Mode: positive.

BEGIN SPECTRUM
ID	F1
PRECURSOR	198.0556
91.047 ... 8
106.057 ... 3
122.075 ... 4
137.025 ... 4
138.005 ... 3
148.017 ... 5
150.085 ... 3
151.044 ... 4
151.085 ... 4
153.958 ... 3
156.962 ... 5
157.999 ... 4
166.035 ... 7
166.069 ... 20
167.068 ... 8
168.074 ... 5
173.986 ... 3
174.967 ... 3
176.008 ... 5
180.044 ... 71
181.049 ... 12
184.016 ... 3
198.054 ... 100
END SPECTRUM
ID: Tentative composition C12H8NO2+. Retention time: 2.8 min.

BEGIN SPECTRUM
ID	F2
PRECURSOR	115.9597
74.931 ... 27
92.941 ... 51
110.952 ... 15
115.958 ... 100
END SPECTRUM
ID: Likely inorganic or metal-containing ion. Retention time: 5.2 min.

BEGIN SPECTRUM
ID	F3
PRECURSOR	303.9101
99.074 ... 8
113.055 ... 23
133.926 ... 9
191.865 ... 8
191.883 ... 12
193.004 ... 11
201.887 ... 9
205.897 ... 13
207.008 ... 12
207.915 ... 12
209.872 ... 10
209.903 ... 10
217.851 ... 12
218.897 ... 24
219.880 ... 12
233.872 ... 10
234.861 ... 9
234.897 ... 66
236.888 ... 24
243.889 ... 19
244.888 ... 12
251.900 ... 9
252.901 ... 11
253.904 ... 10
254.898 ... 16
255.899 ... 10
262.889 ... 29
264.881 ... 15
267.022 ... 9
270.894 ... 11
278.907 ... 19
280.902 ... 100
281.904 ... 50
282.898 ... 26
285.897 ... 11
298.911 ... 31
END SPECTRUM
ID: Mass differences fit H2O to 285.897, C2H4O2 to 243.889. Retention time: 7.2 min.

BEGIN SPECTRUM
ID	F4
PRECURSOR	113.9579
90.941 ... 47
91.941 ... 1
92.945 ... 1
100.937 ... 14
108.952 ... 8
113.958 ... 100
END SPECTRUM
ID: Likely inorganic or metal-containing ion. A better scan would help confirm this. Retention time: 7.6 min.

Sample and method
Sample origin: Homo sapiens
Mass spectrometer: maXis
Clinical group: healthy
Material: urine
Title: DrugMetabolism
Keywords: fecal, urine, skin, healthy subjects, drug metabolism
